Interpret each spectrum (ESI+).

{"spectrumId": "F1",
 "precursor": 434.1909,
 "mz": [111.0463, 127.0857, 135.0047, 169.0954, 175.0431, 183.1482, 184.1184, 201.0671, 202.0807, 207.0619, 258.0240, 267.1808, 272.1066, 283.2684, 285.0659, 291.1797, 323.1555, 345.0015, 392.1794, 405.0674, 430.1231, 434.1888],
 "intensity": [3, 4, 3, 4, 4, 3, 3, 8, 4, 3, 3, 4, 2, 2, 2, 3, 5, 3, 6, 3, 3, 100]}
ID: Precursor loses C2H2O to 392.1794. Eluted at 0.6 min.

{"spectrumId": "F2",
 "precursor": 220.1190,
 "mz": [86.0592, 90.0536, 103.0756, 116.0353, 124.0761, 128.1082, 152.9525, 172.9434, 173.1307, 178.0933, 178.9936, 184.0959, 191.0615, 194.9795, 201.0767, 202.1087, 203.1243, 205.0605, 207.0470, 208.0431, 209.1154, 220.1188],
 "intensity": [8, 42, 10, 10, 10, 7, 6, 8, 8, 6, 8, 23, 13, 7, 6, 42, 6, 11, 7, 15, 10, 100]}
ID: The ion is C9H18NO5+. A better scan would help confirm this. Eluted at 0.8 min.

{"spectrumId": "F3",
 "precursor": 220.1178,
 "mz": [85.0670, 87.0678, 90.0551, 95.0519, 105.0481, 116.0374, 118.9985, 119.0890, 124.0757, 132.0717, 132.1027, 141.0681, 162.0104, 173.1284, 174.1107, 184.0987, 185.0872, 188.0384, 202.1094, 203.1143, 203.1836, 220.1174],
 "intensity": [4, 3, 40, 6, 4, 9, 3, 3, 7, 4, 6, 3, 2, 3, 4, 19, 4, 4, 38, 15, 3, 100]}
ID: The ion is C9H18NO5+. A better scan would help confirm this. Eluted at 0.8 min.

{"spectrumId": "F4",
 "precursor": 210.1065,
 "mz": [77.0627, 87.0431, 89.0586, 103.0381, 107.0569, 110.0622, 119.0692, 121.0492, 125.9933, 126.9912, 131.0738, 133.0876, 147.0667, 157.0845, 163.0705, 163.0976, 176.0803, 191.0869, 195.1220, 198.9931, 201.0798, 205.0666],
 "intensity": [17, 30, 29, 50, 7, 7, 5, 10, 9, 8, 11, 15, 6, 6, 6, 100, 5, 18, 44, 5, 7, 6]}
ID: Not annotated. Eluted at 0.8 min.

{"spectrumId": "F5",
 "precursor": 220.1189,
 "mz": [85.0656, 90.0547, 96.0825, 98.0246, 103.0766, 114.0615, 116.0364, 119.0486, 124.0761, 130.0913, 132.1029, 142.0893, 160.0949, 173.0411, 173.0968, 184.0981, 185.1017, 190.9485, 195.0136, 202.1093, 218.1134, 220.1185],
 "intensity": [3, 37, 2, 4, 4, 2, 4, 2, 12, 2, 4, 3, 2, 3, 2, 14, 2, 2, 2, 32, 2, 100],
 "label": ["C5H9O+", "C3H8NO2+", "", "C4H4NO2+", "", "", "", "C8H7O+", "C7H10NO+", "", "C6H14NO2+", "", "", "", "", "C9H14NO3+", "", "", "", "", "", "precursor"]}
ID: [M+H]+ of C9H17NO5, probably pantothenic acid, CC(C)(CO)C(O)C(=O)NCCC(=O)O. Class: Organooxygen compounds. A better scan would help confirm this. Confidence 0.85. Eluted at 0.8 min.
Ranked candidates for C9H17NO5 [M+H]+: pantothenic acid, CC(C)(CO)C(O)C(=O)NCCC(=O)O: 0.85; other: 0.15

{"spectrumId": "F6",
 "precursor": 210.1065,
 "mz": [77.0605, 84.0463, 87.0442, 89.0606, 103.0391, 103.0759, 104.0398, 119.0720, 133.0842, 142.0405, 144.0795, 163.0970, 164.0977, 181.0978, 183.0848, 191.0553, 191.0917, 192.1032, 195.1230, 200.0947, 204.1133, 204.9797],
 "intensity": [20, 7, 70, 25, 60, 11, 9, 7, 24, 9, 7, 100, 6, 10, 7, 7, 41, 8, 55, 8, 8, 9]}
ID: Unknown. Eluted at 0.8 min.

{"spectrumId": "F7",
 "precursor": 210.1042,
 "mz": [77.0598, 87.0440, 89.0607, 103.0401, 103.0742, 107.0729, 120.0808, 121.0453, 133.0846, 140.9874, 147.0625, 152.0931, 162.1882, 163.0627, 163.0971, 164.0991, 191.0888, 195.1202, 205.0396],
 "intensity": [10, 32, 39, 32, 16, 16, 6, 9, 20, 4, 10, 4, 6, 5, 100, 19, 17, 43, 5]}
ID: Small ions: 120.0808 C8H10N+. Eluted at 0.9 min.

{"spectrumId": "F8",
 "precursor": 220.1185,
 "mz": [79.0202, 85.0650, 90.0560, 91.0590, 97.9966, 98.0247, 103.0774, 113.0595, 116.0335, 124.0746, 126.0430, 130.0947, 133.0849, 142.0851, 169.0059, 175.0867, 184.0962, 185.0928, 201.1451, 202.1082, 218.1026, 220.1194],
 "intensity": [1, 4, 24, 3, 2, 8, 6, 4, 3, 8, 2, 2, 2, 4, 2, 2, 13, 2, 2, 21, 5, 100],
 "label": ["", "C5H9O+", "C3H8NO2+", "", "", "C4H4NO2+", "", "C6H9O2+", "C4H6NO3+", "", "", "", "", "", "", "", "C9H14NO3+", "", "", "C9H16NO4+", "", "precursor"]}
ID: [M+H]+ of C9H17NO5, probably pantothenic acid, CC(C)(CO)C(O)C(=O)NCCC(=O)O. Class: Organooxygen compounds. A better scan would help confirm this. Confidence 0.86. Eluted at 0.9 min.
Ranked candidates for C9H17NO5 [M+H]+: pantothenic acid, CC(C)(CO)C(O)C(=O)NCCC(=O)O: 0.86; other: 0.14

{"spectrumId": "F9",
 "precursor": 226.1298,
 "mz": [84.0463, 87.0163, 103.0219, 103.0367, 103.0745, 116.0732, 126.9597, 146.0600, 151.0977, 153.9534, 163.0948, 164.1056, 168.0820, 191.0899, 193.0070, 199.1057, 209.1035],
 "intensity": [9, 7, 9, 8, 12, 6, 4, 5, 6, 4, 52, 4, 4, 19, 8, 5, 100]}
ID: Precursor loses NH3 to 209.1035. Small ions: 151.0977 C7H11N4+. Eluted at 0.9 min.

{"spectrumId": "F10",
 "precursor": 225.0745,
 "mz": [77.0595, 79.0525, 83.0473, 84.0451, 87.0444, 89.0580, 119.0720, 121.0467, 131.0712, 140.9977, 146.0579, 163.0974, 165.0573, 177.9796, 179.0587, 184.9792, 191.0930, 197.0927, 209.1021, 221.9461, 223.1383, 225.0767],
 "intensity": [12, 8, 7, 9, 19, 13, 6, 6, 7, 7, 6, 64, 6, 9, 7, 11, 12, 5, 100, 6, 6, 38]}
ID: Small ions: 87.0444 C4H7O2+, 77.0595 C3H9O2+. Eluted at 0.9 min.

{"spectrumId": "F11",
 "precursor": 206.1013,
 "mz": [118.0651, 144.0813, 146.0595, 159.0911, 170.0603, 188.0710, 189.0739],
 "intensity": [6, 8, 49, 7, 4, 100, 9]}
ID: Small ions: 144.0813 C10H10N+, 118.0651 C8H8N+. Eluted at 1.4 min.

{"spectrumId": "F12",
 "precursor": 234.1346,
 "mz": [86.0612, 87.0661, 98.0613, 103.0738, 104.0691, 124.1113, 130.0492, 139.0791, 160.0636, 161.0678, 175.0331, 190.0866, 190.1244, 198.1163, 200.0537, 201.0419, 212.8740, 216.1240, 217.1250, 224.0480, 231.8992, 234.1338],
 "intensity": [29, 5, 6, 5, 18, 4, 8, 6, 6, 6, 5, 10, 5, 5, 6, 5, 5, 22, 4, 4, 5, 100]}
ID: The ion is C10H20NO5+. A better scan would help confirm this. Eluted at 1.5 min.

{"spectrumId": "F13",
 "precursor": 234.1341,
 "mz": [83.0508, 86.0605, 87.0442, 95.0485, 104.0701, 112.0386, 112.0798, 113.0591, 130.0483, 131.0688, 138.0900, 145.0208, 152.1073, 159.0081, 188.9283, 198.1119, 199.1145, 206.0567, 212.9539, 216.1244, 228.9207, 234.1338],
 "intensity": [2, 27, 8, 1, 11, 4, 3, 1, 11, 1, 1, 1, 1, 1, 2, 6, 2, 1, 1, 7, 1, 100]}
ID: Precursor loses H2O to 216.1244, 2 H2O to 198.1119. Small ions: 87.0442 C4H7O2+, 86.0605 C4H8NO+. Eluted at 1.5 min.

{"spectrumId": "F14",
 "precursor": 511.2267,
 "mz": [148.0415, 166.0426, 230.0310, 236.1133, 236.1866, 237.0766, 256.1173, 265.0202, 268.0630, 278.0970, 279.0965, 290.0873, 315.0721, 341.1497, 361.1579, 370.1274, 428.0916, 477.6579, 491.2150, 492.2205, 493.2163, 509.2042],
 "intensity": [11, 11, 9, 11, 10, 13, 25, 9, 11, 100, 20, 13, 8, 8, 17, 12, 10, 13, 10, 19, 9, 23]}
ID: No annotation. Eluted at 1.6 min.

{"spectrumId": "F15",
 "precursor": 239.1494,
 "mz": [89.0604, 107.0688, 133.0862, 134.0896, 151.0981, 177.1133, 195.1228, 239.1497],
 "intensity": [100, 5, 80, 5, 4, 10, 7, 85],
 "label": ["C4H9O2+", "", "", "", "", "C8H17O4+", "C8H19O5+", "precursor"]}
ID: [M+H]+ of C10H22O6, probably pentaethylene glycol, OCCOCCOCCOCCOCCO. Class: Organooxygen compounds. Confidence 0.75. Eluted at 1.7 min.
Ranked candidates for C10H22O6 [M+H]+: pentaethylene glycol, OCCOCCOCCOCCOCCO: 0.75; other: 0.25

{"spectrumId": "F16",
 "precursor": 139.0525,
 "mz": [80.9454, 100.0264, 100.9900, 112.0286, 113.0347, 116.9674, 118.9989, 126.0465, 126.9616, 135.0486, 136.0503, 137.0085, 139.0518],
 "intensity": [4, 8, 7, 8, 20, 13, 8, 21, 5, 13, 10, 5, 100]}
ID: Unknown. Eluted at 1.7 min.

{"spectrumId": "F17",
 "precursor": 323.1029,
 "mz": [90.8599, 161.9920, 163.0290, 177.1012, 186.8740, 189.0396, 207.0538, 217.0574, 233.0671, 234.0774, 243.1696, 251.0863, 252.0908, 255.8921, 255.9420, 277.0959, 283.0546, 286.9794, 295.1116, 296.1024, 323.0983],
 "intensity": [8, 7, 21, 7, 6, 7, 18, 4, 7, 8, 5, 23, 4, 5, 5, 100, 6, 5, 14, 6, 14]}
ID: Likely metal adduct ion. Confidence 0.51. Eluted at 1.7 min.

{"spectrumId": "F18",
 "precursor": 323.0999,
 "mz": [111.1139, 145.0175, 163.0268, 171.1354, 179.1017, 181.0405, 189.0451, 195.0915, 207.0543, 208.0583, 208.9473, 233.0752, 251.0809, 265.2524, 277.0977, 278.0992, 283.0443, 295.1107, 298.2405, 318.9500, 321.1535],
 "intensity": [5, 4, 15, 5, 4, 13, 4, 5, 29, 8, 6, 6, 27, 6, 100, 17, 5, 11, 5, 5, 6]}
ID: Likely metal adduct ion. Confidence 0.51. Eluted at 1.8 min.

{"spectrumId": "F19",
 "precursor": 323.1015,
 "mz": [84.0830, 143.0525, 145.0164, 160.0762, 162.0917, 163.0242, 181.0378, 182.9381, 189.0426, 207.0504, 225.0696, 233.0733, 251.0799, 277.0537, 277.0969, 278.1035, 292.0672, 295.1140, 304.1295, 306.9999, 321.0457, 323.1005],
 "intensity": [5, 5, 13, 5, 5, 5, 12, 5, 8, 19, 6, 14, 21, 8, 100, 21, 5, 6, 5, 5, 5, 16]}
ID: Likely metal adduct ion. Confidence 0.51. Eluted at 1.8 min.

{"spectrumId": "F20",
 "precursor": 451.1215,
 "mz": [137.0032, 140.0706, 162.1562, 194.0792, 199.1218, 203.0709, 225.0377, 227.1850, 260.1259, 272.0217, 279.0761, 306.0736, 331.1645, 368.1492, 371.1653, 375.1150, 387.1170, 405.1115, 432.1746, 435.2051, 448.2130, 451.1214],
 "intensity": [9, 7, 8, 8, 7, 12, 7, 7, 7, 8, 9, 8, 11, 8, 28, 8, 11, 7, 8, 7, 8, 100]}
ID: Precursor loses SO3 to 371.1653. Small ions: 140.0706 C7H10NO2+. Eluted at 2.1 min.

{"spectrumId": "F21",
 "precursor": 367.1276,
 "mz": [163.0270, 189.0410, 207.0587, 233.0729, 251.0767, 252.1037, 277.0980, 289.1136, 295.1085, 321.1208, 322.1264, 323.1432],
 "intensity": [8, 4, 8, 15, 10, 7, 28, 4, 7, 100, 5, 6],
 "label": ["", "", "C7H9F2N2O3+", "", "", "C13H15FNO3+", "C14H14FN2O3+", "", "", "C17H16F3N2O+", "", ""]}
ID: Likely formula C18H17F3N2O3 ([M+H]+, ion C18H18F3N2O3+). A better scan would help confirm this. Confidence 0.79. Eluted at 2.1 min.
Ranked candidates for C18H17F3N2O3 [M+H]+: Ridogrel, O=C(O)CCCCON=C(c1cccnc1)c1cccc(C(F)(F)F)c1: 0.25; other: 0.75

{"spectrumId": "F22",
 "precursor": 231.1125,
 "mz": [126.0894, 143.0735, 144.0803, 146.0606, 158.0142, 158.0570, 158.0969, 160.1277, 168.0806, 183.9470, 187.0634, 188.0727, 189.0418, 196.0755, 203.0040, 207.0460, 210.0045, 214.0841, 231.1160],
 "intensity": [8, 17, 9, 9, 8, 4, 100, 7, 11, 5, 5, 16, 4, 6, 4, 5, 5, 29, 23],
 "label": ["", "C10H9N+•", "C10H10N+", "C9H8NO+", "", "", "C11H12N+", "", "C12H10N+", "", "", "", "", "C13H10NO+", "", "", "", "", ""]}
ID: Tentatively Tetrahydroharman-3-carboxylic acid, CC1NC(C(=O)O)Cc2c1[nH]c1ccccc21 (C13H14N2O2, [M+H]+). Class: Harmala alkaloids. A better scan would help confirm this. Confidence 0.68. Eluted at 2.1 min.
Ranked candidates for C13H14N2O2 [M+H]+: Tetrahydroharman-3-carboxylic acid, CC1NC(C(=O)O)Cc2c1[nH]c1ccccc21: 0.68; other: 0.32

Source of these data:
Organism: Homo sapiens
Instrument: maXis impact HD
Study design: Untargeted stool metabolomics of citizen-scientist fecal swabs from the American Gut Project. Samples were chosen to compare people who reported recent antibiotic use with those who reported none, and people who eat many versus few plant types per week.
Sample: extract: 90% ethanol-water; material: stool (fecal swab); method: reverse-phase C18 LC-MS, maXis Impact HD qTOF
Dataset: American Gut Phase 1 - Metabolomics
Keywords: human, stool, fecal, metabolome
Accession: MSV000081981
